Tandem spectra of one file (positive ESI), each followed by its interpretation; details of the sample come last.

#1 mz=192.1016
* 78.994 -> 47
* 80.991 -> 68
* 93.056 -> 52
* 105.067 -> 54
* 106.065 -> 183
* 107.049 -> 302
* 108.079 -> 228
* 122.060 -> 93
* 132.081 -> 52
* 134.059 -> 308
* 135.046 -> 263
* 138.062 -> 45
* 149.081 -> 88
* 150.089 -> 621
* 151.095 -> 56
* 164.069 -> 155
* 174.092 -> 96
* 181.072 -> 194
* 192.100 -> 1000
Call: Composition C11H14NO2+; not identified further. A better scan would help confirm this. Retention time: 3.0 min.

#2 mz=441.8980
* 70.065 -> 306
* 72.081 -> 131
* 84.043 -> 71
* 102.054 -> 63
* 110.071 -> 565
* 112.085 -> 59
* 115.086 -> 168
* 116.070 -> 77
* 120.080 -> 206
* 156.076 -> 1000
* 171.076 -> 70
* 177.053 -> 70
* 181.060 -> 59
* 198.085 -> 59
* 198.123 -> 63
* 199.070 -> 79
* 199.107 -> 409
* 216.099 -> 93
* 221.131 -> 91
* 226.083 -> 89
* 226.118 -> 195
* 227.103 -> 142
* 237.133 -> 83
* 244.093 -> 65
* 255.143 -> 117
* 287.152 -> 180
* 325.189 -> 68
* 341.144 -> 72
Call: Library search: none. Formula: undetermined. By mass alone: 120.080 C8H10N+, 116.070 C5H10NO2+, 115.086 C5H11N2O+, 102.054 C4H8NO2+, 72.081 C4H10N+, 70.065 C4H8N+. Commonly read as 120.080 (phenylalanine immonium), 70.065 (proline immonium), though other structures fit. Retention time: 3.0 min.

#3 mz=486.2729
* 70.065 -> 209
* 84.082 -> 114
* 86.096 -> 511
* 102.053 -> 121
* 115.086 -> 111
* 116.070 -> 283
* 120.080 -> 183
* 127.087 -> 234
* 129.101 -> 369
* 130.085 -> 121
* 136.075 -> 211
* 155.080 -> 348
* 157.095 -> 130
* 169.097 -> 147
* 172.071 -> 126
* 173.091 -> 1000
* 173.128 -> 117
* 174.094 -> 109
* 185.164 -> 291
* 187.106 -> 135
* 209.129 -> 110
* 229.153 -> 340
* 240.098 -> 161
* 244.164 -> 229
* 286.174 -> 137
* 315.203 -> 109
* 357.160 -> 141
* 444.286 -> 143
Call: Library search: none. Formula: undetermined. By mass alone: 173.091 C7H13N2O3+, 136.075 C8H10NO+, 127.087 C6H11N2O+, 120.080 C8H10N+, 116.070 C5H10NO2+, 115.086 C5H11N2O+, 86.096 C5H12N+, 70.065 C4H8N+. Commonly read as 136.075 (tyrosine immonium), 120.080 (phenylalanine immonium), 86.096 (leucine or isoleucine immonium), though other structures fit. Retention time: 3.0 min.

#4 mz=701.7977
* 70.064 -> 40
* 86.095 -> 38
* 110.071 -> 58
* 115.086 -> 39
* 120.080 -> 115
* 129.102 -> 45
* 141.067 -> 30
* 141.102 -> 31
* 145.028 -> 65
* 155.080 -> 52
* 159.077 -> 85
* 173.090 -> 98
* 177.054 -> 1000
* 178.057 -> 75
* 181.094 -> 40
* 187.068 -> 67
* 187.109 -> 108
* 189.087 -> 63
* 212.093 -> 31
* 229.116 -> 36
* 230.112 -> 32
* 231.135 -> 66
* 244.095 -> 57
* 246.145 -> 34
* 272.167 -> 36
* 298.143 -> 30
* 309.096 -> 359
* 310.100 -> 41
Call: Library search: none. Formula: undetermined. By mass alone: 173.090 C7H13N2O3+, 120.080 C8H10N+. Retention time: 3.1 min.

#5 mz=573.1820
* 70.065 -> 32
* 129.101 -> 36
* 133.049 -> 39
* 137.059 -> 50 <C8H9O2+>
* 145.028 -> 87 <C9H5O2+>
* 173.092 -> 43
* 177.054 -> 1000 <C10H9O3+>
* 178.057 -> 117
* 179.070 -> 70 <C10H11O3+>
* 309.096 -> 121 <C15H17O7+>
Call: Ion formula probably C25H33O15+. Confidence 0.77. Retention time: 3.1 min.

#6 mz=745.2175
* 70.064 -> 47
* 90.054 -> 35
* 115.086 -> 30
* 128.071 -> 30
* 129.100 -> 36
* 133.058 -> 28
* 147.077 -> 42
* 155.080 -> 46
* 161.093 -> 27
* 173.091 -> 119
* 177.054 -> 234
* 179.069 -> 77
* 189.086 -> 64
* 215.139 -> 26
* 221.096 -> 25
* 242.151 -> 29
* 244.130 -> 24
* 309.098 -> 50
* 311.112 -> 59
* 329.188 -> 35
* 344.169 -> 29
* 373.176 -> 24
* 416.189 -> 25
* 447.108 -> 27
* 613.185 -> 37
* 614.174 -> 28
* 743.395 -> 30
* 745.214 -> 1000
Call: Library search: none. Formula: undetermined. By mass alone: 173.091 C7H13N2O3+, 115.086 C5H11N2O+, 90.054 C3H8NO2+, 70.064 C4H8N+. Commonly read as 70.064 (proline immonium), though other structures fit. Retention time: 3.1 min.

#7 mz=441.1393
* 117.032 -> 33
* 137.059 -> 371 <C8H9O2+>
* 138.063 -> 35
* 145.028 -> 257 <C9H5O2+>
* 177.054 -> 1000 <C10H9O3+>
* 178.057 -> 129
* 179.070 -> 371 <C10H11O3+>
Call: Ion formula probably C20H25O11+. Confidence 0.70. Retention time: 3.1 min.

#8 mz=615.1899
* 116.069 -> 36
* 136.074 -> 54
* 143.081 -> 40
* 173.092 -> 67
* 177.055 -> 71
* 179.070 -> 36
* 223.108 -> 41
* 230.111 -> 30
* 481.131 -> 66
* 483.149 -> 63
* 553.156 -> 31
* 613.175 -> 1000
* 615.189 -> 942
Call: Ion formula probably C25H36NaO16+. A better scan would help confirm this. Retention time: 3.1 min.

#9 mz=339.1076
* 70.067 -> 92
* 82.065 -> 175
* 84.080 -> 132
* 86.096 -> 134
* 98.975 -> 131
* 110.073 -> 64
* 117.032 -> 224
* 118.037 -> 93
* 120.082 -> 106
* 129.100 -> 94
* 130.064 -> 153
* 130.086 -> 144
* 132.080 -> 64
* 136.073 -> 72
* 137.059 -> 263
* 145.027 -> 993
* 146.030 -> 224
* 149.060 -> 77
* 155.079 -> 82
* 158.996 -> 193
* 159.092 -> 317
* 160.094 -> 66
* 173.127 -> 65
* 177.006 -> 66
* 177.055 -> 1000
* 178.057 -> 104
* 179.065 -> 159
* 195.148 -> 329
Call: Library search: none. Formula: undetermined. Mass differences fit C6H10O5 to 177.055. By mass alone: 132.080 C9H10N+, 130.086 C6H12NO2+, 130.064 C9H8N+, 86.096 C5H12N+, 84.080 C5H10N+, 82.065 C5H8N+. Commonly read as 130.064 (indole methylene), though other structures fit. Retention time: 3.1 min.

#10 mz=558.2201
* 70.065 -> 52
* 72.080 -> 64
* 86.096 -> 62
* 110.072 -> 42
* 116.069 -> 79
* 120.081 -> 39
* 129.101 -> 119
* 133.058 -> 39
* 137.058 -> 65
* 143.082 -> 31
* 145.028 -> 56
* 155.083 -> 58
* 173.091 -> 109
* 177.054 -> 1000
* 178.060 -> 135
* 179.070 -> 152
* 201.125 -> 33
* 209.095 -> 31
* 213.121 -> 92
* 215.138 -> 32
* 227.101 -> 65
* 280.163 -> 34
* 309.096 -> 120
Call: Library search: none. Formula: undetermined. By mass alone: 116.069 C5H10NO2+, 86.096 C5H12N+, 72.080 C4H10N+, 70.065 C4H8N+. Retention time: 3.1 min.

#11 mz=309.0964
* 117.032 -> 139 <C8H5O+ (loss of C7H12O6)>
* 137.059 -> 164 <C8H9O2+ (loss of C7H8O5)>
* 145.028 -> 652 <C9H5O2+ (loss of C6H12O5)>
* 146.031 -> 73
* 149.060 -> 98 <C9H9O2+ (loss of C6H8O5)>
* 177.054 -> 1000 <C10H9O3+ (loss of C5H8O4)>
* 178.057 -> 105
* 179.070 -> 64 <C10H11O3+ (loss of C5H6O4)>
Call: Likely formula C15H16O7 ([M+H]+, ion C15H17O7+). Class: Cinnamic acids and derivatives. Confidence 0.89. Retention time: 3.2 min.

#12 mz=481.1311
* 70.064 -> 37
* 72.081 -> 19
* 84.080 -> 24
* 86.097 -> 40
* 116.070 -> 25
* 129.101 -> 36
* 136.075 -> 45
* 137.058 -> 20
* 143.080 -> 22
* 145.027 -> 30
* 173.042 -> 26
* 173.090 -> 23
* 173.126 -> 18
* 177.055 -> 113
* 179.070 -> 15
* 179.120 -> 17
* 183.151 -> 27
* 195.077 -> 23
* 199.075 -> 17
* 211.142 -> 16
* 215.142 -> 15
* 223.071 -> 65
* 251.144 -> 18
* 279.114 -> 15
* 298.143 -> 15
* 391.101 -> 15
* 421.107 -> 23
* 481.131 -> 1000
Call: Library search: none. Formula: undetermined. Mass differences fit C2H4O2 to 421.107. By mass alone: 143.080 C6H11N2O2+, 116.070 C5H10NO2+, 84.080 C5H10N+. Commonly read as 84.080 (lysine or pipecolate immonium), though other structures fit. Retention time: 3.2 min.

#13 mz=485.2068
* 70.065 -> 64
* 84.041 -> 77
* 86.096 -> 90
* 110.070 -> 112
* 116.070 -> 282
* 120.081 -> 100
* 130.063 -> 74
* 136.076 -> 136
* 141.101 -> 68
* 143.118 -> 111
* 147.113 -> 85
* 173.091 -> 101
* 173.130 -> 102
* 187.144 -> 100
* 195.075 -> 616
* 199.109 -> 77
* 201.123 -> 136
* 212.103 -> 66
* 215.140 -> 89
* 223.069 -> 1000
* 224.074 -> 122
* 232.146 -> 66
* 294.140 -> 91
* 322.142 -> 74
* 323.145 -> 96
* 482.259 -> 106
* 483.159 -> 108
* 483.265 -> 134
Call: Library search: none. Formula: undetermined. By mass alone: 173.091 C7H13N2O3+, 120.081 C8H10N+, 116.070 C5H10NO2+, 86.096 C5H12N+, 70.065 C4H8N+. Retention time: 3.3 min.

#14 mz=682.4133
* 70.066 -> 141
* 86.059 -> 102 <C4H8NO+>
* 86.096 -> 226 <C5H12N+>
* 155.083 -> 207
* 157.096 -> 153 <C7H13N2O2+>
* 169.131 -> 191
* 173.092 -> 246
* 185.092 -> 194 <C8H13N2O3+>
* 185.163 -> 131 <C10H21N2O+>
* 187.105 -> 275
* 189.082 -> 126
* 197.129 -> 126 <C10H17N2O2+>
* 213.158 -> 155 <C11H21N2O2+>
* 214.120 -> 100
* 230.113 -> 171
* 266.151 -> 148
* 284.160 -> 694
* 285.162 -> 256
* 310.214 -> 165 <C21H28NO+>
* 369.249 -> 142 <C18H33N4O4+>
* 373.187 -> 139
* 397.245 -> 1000 <C24H33N2O3+>
* 398.244 -> 172
* 468.313 -> 213
* 472.257 -> 157
* 496.313 -> 703
* 497.313 -> 266 <C21H45N4O9+ (loss of C11H11N3)>
* 498.315 -> 119
Call: Ion formula probably C32H56N7O9+. Confidence 0.70. Retention time: 3.5 min.

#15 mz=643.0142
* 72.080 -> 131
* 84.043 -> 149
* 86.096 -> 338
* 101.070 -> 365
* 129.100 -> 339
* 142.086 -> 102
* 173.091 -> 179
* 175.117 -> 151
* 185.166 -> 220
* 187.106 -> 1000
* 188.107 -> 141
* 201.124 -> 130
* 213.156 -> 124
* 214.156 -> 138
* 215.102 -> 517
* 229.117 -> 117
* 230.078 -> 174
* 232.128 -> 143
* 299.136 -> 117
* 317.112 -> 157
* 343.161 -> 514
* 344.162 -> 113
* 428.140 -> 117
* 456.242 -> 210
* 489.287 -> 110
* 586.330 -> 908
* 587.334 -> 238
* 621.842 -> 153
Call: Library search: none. Formula: undetermined. By mass alone: 142.086 C7H12NO2+, 101.070 C4H9N2O+, 86.096 C5H12N+, 72.080 C4H10N+. Commonly read as 86.096 (leucine or isoleucine immonium), though other structures fit. Retention time: 3.5 min.

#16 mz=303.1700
* 96.081 -> 64 <C6H10N+>
* 120.080 -> 126 <C8H10N+ (loss of C9H13NO3)>
* 121.088 -> 144 <C8H11N+•>
* 124.074 -> 176 <C7H10NO+ (loss of C10H13NO2)>
* 136.078 -> 41
* 136.110 -> 48
* 138.091 -> 130 <C8H12NO+ (loss of C9H11NO2)>
* 162.091 -> 58
* 164.067 -> 52
* 180.100 -> 1000 <C10H14NO2+ (loss of C7H9NO)>
* 181.105 -> 126
Call: Ion formula probably C17H23N2O3+. Confidence 0.53. Retention time: 3.6 min.

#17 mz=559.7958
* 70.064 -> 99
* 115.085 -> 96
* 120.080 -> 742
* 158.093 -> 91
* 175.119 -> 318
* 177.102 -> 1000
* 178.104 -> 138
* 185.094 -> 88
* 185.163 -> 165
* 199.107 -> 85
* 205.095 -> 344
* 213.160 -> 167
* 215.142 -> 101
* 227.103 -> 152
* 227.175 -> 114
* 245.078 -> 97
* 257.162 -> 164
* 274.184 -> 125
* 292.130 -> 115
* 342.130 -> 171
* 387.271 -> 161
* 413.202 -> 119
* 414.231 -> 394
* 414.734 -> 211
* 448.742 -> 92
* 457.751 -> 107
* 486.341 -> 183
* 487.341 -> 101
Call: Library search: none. Formula: undetermined. By mass alone: 120.080 C8H10N+, 70.064 C4H8N+. Commonly read as 120.080 (phenylalanine immonium), though other structures fit. Retention time: 3.7 min.

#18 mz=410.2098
* 86.096 -> 215 <C5H12N+>
* 96.080 -> 38
* 104.052 -> 161 <C4H10NS+>
* 120.080 -> 133 <C8H10N+>
* 132.042 -> 41
* 143.117 -> 87 <C7H15N2O+>
* 169.133 -> 81 <C9H17N2O+>
* 172.114 -> 1000 <C9H18NS+>
* 173.117 -> 134
* 174.112 -> 34
* 217.136 -> 898 <C10H21N2OS+ (loss of C10H11NO3)>
* 218.139 -> 111
* 219.133 -> 57 <C9H19N2O4+ (loss of C11H13NS)>
* 272.139 -> 46
* 279.167 -> 53 <C15H23N2O3+ (loss of C5H9NOS)>
* 329.068 -> 83
Call: Likely formula C20H31N3O4S ([M+H]+, ion C20H32N3O4S+). Confidence 0.99. Retention time: 3.7 min.
Possible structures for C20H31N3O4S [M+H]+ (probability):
- Met-Leu-Phe acetate salt, CSCCC(N)C(=O)NC(CC(C)C)C(=O)NC(Cc1ccccc1)C(=O)O: 0.30
- Met-Ile-Phe, CCC(C)C(NC(=O)C(N)CCSC)C(=O)NC(Cc1ccccc1)C(=O)O: 0.10
- none of these: 0.60

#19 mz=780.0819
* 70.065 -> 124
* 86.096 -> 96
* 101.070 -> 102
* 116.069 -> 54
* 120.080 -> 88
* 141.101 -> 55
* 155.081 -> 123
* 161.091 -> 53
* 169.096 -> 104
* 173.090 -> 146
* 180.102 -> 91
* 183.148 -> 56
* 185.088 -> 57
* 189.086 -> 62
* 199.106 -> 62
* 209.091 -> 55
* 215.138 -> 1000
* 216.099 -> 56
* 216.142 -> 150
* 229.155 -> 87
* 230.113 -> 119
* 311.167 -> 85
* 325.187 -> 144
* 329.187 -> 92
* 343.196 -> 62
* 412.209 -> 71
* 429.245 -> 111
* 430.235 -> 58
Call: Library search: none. Formula: undetermined. By mass alone: 120.080 C8H10N+, 116.069 C5H10NO2+, 101.070 C4H9N2O+, 86.096 C5H12N+, 70.065 C4H8N+. Retention time: 3.7 min.

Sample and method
Species: Acinonyx jubatus
MS platform: maXis
Preparation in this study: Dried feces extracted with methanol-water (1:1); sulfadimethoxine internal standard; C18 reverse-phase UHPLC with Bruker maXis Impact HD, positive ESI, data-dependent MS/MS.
This injection: method: C18 positive ESI maXis; health: unhealthy; treatment: original diet (Special Beef); material: feces
Study: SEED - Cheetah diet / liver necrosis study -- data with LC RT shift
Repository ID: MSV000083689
